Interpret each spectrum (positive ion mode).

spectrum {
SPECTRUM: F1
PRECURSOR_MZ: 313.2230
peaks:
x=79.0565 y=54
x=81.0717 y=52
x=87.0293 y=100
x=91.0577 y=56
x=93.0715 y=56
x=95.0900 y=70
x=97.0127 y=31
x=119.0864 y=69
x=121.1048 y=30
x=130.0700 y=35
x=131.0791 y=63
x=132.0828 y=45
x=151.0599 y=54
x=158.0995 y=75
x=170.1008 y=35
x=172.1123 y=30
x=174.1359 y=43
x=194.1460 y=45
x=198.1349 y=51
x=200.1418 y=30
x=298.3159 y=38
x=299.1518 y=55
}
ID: No formula scored well. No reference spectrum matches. Retention 742 s.

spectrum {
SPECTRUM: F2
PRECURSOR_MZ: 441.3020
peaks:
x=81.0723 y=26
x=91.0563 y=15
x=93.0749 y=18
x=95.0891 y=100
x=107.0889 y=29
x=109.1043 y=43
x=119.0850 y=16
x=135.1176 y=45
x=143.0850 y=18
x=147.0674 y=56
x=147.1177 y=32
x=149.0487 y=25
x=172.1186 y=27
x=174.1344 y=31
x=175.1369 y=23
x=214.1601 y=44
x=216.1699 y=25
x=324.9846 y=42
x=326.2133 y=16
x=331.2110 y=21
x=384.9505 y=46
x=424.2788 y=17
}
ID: Best ion formula, uncertain: C26H42NaO4+. Much of the strong signal is not assigned to this ion. Retention 808 s.

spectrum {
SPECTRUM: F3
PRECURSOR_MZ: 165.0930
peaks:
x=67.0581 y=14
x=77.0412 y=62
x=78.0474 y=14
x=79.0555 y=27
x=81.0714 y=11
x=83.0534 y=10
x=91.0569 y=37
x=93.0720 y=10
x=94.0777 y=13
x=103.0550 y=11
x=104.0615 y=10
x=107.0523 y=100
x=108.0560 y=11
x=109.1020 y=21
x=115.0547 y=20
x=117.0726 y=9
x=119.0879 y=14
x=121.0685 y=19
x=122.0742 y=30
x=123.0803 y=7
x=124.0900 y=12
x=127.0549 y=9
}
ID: Losses from the precursor: CH2O2 to 119.0879. Low-mass fragments fit 109.1020 C8H13+, 103.0550 C8H7+, 79.0555 C6H7+. No formula scored well. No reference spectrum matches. Retention 822 s.

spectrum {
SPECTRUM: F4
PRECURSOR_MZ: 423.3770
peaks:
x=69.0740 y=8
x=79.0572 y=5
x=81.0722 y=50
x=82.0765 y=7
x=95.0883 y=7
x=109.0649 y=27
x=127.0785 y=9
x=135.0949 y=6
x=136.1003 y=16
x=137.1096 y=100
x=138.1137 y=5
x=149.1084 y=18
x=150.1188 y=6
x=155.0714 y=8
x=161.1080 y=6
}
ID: Low-mass fragments fit 161.1080 C10H13N2+, 155.0714 C8H11O3+, 149.1084 C9H13N2+. No formula scored well. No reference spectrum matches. Retention 913 s.

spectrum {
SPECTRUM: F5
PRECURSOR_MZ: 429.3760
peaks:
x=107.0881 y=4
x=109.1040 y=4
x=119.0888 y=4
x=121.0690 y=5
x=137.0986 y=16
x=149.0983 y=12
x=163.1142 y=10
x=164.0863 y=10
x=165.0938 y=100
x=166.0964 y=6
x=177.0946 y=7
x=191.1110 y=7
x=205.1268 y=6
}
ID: Ion formula C29H49O2+; adduct and structure open. Much of the strong signal is not assigned to this ion. Retention 987 s.

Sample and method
Organism: Bacillus velezensis and Burkholderia glumae
Instrument: Xevo G2 Q-Tof
Preparation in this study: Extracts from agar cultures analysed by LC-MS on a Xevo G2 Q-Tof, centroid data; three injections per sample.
Treatment: co-culture with B. glumae
Setting: co-culture zone, pathogen side
Data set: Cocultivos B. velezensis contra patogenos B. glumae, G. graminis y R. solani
Tags: coculture
